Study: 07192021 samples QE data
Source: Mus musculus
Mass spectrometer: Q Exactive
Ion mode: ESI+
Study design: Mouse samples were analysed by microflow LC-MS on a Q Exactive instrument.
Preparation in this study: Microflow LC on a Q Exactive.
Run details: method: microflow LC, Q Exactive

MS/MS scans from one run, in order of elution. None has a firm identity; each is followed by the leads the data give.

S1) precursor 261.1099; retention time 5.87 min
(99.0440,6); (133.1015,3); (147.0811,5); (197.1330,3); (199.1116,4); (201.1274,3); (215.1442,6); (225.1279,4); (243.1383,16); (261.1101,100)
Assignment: Composition C13H18NaO4+; not identified further. Another ion of the same compound would help confirm this.

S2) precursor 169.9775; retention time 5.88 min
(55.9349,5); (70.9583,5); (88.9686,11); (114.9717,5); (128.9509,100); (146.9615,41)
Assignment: Likely inorganic or metal-containing ion. Confidence 0.80.

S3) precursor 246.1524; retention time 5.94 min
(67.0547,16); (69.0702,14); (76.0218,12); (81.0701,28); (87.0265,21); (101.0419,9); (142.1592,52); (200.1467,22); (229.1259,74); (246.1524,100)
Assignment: [M+H]+ of C12H23NO2S, probably 2-octyl-1,3-thiazolidine-4-carboxylic acid, CCCCCCCCC1NC(C(=O)O)CS1. Class: Carboxylic acids and derivatives. Confidence 0.70.
Candidates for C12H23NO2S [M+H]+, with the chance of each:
- 2-octyl-1,3-thiazolidine-4-carboxylic acid, CCCCCCCCC1NC(C(=O)O)CS1 0.70
- other 0.30
Peak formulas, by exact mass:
- 246.1524 = precursor
- 229.1259 = C12H21O2S+
- 200.1467 = C11H22NS+
- 142.1592 = C9H20N+
- 101.0419 = C5H9S+
- 87.0265 = C4H7S+
- 81.0701 = C6H9+
- 76.0218 = C2H6NS+
- 69.0702 = C5H9+
- 67.0547 = C5H7+

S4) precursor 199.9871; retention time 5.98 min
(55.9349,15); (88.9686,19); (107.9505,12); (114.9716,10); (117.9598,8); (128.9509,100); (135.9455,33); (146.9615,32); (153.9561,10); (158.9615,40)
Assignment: Likely inorganic or metal-containing ion. Confidence 0.80.

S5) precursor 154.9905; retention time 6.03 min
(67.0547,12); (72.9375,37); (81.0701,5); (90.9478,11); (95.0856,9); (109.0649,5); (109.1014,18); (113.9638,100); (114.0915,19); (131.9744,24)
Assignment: Reads as iron adduct ion (FeC4H7N2O+). Confidence 0.96.

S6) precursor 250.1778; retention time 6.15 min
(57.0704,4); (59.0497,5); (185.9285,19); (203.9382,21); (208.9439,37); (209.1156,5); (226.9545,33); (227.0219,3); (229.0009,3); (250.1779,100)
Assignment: Composition C13H25NNaO2+; not identified further. Another ion of the same compound would help confirm this. Much of the strong signal is not assigned to this ion.

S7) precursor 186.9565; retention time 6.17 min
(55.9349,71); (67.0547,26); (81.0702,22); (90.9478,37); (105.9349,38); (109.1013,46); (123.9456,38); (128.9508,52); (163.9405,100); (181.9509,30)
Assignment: Likely inorganic or metal-containing ion. Confidence 0.80.

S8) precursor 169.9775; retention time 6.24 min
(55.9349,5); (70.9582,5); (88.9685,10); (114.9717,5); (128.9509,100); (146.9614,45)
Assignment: Likely inorganic or metal-containing ion. Confidence 0.80.

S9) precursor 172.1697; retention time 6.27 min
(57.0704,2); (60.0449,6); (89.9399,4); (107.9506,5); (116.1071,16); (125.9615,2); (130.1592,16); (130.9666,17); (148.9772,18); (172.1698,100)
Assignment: Composition C10H22NO+; not identified further.

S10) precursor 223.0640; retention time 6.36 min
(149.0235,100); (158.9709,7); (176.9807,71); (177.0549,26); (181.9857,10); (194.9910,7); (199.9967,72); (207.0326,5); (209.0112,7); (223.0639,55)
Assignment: Likely inorganic or metal-containing ion. This scan alone may not settle the call. Confidence 0.78.

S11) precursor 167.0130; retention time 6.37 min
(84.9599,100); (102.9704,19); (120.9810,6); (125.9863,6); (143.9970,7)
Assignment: Likely inorganic or metal-containing ion. Confidence 0.80.

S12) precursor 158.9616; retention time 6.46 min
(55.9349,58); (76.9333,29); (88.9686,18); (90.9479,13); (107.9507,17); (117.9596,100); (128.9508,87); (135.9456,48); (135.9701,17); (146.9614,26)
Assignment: Likely inorganic or metal-containing ion. Confidence 0.80.

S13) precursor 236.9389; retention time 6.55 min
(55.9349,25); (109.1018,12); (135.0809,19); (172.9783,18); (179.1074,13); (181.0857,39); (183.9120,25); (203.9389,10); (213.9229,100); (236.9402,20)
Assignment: Likely inorganic or metal-containing ion. Confidence 0.80.

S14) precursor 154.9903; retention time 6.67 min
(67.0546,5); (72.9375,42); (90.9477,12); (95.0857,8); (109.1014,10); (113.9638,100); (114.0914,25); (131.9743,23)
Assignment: Reads as iron adduct ion (FeC4H7N2O+). Confidence 0.96.

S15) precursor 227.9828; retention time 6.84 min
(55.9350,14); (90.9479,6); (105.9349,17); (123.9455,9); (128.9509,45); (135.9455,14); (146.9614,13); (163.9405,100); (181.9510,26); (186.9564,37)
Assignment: Likely inorganic or metal-containing ion. Confidence 0.80.

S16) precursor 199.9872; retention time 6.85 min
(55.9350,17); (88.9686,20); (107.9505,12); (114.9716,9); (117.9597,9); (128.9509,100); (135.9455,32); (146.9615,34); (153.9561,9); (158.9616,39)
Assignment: Likely inorganic or metal-containing ion. Confidence 0.80.

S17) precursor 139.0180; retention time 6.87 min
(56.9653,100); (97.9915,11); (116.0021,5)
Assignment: Reads as calcium adduct ion (CaC4H7N2O+). Confidence 0.92.

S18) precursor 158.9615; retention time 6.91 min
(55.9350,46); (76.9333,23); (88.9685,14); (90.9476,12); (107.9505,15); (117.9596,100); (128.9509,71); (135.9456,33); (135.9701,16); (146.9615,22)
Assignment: Likely inorganic or metal-containing ion. Confidence 0.80.

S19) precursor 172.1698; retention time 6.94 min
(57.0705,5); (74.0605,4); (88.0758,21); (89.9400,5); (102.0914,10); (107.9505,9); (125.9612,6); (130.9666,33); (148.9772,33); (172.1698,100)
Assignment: C10H22NO+; most likely C10H21NO as [M+H]+. No structure assigned.

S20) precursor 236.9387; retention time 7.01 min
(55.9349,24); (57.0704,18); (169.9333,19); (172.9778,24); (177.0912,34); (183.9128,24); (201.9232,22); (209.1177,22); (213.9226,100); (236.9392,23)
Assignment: Reads as iron adduct ion (FeC4H7NO5S+). Confidence 0.80.

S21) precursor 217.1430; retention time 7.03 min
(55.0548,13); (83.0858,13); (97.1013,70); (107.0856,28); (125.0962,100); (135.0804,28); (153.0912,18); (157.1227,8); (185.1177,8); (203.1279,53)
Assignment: [M+H]+ of C11H20O4, probably Dimethyl azelate, COC(=O)CCCCCCCC(=O)OC. Class: Fatty Acyls. Confidence 0.71.
Candidates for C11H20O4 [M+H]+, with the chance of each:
- Dimethyl azelate, COC(=O)CCCCCCCC(=O)OC 0.71
- 10-Methoxy-10-oxodecanoic acid, COC(=O)CCCCCCCCC(=O)O 0.04
- other 0.25
Peak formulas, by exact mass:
- 203.1279 = C10H19O4+
- 185.1177 = C10H17O3+
- 157.1227 = C9H17O2+
- 153.0912 = C9H13O2+
- 135.0804 = C9H11O+
- 125.0962 = C8H13O+
- 107.0856 = C8H11+
- 97.1013 = C7H13+
- 83.0858 = C6H11+
- 55.0548 = C4H7+

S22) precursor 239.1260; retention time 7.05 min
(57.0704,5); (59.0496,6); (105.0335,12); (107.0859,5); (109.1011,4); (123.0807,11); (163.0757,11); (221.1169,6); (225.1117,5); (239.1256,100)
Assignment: Tentatively Dimethyl azelate, COC(=O)CCCCCCCC(=O)OC (C11H20O4, [M+Na]+). Class: Fatty Acyls. Another ion of the same compound would help confirm this. Confidence 0.62.
Peak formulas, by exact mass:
- 239.1256 = precursor
- 123.0807 = C8H11O+
- 109.1011 = C8H13+
- 107.0859 = C8H11+
- 105.0335 = C7H5O+
- 59.0496 = C3H7O+
- 57.0704 = C4H9+

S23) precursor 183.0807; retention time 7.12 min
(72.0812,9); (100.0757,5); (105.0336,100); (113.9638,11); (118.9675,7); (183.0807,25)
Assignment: [M+H]+ of C13H10O, probably Benzophenone, O=C(c1ccccc1)c1ccccc1. Class: Benzene and substituted derivatives. This scan alone may not settle the call. Confidence 0.88.
Candidates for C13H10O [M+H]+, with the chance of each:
- Benzophenone, O=C(c1ccccc1)c1ccccc1 0.88
- other 0.12
Peak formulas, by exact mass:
- 183.0807 = precursor
- 105.0336 = C7H5O+ benzoyl

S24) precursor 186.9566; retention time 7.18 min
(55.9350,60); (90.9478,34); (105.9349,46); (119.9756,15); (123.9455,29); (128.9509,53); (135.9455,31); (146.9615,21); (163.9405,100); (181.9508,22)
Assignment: Likely inorganic or metal-containing ion. Confidence 0.80.

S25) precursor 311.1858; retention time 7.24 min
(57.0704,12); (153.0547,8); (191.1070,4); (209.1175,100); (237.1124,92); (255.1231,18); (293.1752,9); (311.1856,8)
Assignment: C17H27O5+; most likely C17H26O5 as [M+H]+. No structure assigned. Confidence 0.83.
Peak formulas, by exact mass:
- 311.1856 = precursor
- 293.1752 = C17H25O4+
- 255.1231 = C13H19O5+
- 237.1124 = C13H17O4+
- 209.1175 = C12H17O3+
- 191.1070 = C12H15O2+
- 153.0547 = C8H9O3+
- 57.0704 = C4H9+

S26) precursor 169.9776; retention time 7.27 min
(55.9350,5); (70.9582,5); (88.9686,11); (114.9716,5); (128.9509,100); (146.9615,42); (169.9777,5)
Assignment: Likely inorganic or metal-containing ion. Confidence 0.80.

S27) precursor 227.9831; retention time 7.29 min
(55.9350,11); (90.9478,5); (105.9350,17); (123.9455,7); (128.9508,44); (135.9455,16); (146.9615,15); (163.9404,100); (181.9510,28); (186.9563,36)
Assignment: Likely inorganic or metal-containing ion. Confidence 0.80.

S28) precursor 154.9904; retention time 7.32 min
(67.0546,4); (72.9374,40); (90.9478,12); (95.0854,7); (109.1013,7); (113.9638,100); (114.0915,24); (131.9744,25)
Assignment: Reads as iron adduct ion (FeC4H7N2O+). Confidence 0.96.

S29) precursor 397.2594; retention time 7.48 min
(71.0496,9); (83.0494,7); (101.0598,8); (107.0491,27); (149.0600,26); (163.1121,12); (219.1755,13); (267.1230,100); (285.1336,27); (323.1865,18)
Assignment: [M+H]+ of C22H36O6, probably CC(C)(C)c1cc(CCC(=O)OCC(CO)(CO)CO)cc(C(C)(C)C)c1O. Class: Fatty Acyls. Confidence 0.71.
Candidates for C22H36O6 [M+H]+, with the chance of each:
- CC(C)(C)c1cc(CCC(=O)OCC(CO)(CO)CO)cc(C(C)(C)C)c1O 0.71
- CC(C)(C)c1cc(CCC(=O)C(O)C(CO)(CO)CO)cc(C(C)(C)C)c1O 0.03
- other 0.26
Peak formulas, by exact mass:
- 323.1865 = C18H27O5+
- 285.1336 = C14H21O6+
- 267.1230 = C14H19O5+
- 219.1755 = C15H23O+
- 163.1121 = C11H15O+
- 149.0600 = C9H9O2+
- 107.0491 = C7H7O+ hydroxybenzyl
- 101.0598 = C5H9O2+
- 83.0494 = C5H7O+
- 71.0496 = C4H7O+

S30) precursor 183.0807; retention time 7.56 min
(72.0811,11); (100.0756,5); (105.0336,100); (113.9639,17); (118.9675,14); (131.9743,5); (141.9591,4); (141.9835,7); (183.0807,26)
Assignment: [M+H]+ of C13H10O, probably Benzophenone, O=C(c1ccccc1)c1ccccc1. Class: Benzene and substituted derivatives. This scan alone may not settle the call. Confidence 0.88.
Candidates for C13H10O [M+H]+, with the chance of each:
- Benzophenone, O=C(c1ccccc1)c1ccccc1 0.88
- other 0.12
Peak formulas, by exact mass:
- 183.0807 = precursor
- 105.0336 = C7H5O+ benzoyl

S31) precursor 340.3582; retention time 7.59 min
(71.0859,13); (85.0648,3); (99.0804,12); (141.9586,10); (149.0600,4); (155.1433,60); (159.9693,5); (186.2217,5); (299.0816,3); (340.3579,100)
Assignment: Composition C22H46NO+; not identified further. This scan alone may not settle the call. Confidence 0.95.
Peak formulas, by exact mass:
- 340.3579 = precursor
- 186.2217 = C12H28N+
- 155.1433 = C10H19O+
- 99.0804 = C6H11O+
- 85.0648 = C5H9O+
- 71.0859 = C5H11+

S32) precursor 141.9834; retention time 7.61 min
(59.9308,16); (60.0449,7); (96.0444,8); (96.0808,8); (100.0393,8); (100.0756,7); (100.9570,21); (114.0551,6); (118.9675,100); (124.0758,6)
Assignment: Formula: undetermined. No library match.

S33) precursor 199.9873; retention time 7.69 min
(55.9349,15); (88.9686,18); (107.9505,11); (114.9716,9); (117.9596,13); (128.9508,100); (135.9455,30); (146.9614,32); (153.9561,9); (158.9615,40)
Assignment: Likely inorganic or metal-containing ion. Confidence 0.80.

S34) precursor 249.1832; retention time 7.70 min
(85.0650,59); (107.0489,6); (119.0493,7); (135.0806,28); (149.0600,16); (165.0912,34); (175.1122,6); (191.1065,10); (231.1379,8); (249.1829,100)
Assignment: Composition C14H26NaO2+; not identified further. Another ion of the same compound would help confirm this.
